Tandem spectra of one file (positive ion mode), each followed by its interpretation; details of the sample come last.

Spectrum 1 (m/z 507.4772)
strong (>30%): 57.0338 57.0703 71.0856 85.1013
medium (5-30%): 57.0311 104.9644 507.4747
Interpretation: Ranked ion formulas (unconfirmed): C33H63O3+, score 0.87. Under C33H63O3+: peaks explained: 85.1013 C6H13+, 71.0856 C5H11+, 57.0703 C4H9+, 57.0338 C3H5O+. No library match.

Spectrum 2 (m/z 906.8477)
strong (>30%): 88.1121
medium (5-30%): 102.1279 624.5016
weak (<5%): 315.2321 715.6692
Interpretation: Tentative composition C57H112NO6+. Estimated probability 0.80.
Peak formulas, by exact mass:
315.2321 = C21H31O2+

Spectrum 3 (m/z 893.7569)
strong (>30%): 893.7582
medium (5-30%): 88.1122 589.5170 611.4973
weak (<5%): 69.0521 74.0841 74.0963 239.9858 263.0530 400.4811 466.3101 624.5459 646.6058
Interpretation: Composition C56H102NaO6+; not identified further. Another ion of the same compound would help confirm this.

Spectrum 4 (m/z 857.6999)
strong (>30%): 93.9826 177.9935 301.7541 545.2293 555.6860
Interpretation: Composition C52H98KO6+; not identified further. Another ion of the same compound would help confirm this. Much of the strong signal is not assigned to this ion.

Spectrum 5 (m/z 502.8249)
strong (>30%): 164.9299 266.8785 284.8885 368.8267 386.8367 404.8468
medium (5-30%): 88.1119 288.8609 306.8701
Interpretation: Reads as inorganic or metal-containing ion. Estimated probability 0.80.

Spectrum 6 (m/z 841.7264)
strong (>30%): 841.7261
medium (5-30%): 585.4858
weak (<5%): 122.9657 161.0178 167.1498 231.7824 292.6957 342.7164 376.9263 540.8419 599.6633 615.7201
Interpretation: Composition C52H98NaO6+; not identified further. Another ion of the same compound would help confirm this.

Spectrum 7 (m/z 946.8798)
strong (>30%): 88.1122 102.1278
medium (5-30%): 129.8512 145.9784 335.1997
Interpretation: Tentative composition C60H116NO6+. Estimated probability 0.88.

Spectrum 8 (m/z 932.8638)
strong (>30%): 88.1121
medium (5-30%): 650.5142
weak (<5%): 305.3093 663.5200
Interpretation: Tentative composition C59H114NO6+. Estimated probability 0.83.

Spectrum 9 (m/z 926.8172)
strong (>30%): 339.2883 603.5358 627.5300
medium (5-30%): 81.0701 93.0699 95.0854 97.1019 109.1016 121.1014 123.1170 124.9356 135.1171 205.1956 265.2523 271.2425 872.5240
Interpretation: Tentative composition C59H108NO6+.
Peak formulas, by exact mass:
81.0701 = C6H9+
93.0699 = C7H9+
95.0854 = C7H11+
97.1019 = C7H13+
109.1016 = C8H13+
121.1014 = C9H13+
123.1170 = C9H15+
135.1171 = C10H15+
205.1956 = C15H25+
265.2523 = C18H33O+
271.2425 = C20H31+
339.2883 = C21H39O3+
603.5358 = C39H71O4+

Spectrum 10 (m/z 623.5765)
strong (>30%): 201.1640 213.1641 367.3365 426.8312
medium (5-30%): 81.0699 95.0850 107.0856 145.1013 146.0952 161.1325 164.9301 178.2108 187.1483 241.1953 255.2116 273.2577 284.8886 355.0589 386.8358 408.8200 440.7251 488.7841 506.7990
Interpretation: Fragments with one fitting formula: 161.1325 C12H17+, 145.1013 C11H13+, 107.0856 C8H11+, 95.0850 C7H11+, 81.0699 C6H9+. Formula: undetermined. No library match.

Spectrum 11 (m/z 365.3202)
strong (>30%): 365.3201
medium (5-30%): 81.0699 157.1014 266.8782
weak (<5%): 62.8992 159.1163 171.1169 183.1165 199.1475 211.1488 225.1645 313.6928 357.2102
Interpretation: Tentative composition C27H41+. The call may need more than this one scan. Estimated probability 0.58.
Peak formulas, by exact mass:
81.0699 = C6H9+
157.1014 = C12H13+
159.1163 = C12H15+
171.1169 = C13H15+ (C14H26 lost)
183.1165 = C14H15+ (C13H26 lost)
199.1475 = C15H19+ (C12H22 lost)
211.1488 = C16H19+ (C11H22 lost)
225.1645 = C17H21+ (C10H20 lost)
365.3201 = precursor

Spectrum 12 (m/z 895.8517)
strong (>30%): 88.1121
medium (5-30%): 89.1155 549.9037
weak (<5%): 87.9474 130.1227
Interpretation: Composition C56H112NO6+; not identified further. The selected precursor is its M+1 isotope peak. Estimated probability 0.94.

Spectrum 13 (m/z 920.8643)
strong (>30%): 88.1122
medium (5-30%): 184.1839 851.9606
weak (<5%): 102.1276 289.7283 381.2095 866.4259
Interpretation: Tentative composition C58H114NO6+. Class: Glycerolipids. Estimated probability 0.86.

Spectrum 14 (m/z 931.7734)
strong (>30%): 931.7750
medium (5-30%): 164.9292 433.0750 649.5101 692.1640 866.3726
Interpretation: Composition C59H104NaO6+; not identified further. Another ion of the same compound would help confirm this.

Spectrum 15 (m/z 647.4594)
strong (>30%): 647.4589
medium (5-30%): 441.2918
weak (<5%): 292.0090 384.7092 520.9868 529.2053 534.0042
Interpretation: Tentatively Irgafos 168, CC(C)(C)c1ccc(OP(Oc2ccc(C(C)(C)C)cc2C(C)(C)C)Oc2ccc(C(C)(C)C)cc2C(C)(C)C)c(C(C)(C)C)c1 (C42H63O3P, [M+H]+).

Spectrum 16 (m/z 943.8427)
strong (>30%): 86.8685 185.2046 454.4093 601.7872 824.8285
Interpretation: Composition C59H111N2O6+; not identified further. Another ion of the same compound would help confirm this.

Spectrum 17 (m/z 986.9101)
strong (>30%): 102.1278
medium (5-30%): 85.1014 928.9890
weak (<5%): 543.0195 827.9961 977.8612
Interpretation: Tentative composition C63H120NO6+. Estimated probability 0.84.
Peak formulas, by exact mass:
85.1014 = C6H13+

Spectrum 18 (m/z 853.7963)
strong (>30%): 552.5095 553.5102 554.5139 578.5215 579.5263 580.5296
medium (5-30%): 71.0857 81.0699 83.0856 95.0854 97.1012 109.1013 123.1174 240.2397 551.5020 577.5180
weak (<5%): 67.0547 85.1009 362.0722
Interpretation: Tentative composition C52H105N2O6+. Another ion of the same compound would help confirm this.

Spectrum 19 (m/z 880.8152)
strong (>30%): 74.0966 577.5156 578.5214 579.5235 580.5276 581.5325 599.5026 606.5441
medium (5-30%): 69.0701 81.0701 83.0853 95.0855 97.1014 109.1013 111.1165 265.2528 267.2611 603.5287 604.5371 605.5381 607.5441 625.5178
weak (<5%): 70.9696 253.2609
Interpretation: Fragments with one fitting formula: 111.1165 C8H15+, 109.1013 C8H13+, 97.1014 C7H13+, 95.0855 C7H11+, 83.0853 C6H11+, 81.0701 C6H9+, 74.0966 C4H12N+, 69.0701 C5H9+. Formula: undetermined. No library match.

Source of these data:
Species: Homo sapiens
Instrument: Thermo Q Exactive Orbitrap
Strain: 22Rv1
Material: prostate cancer cells
Extract: butanol-methanol 1:1
Genotype: wild type control
This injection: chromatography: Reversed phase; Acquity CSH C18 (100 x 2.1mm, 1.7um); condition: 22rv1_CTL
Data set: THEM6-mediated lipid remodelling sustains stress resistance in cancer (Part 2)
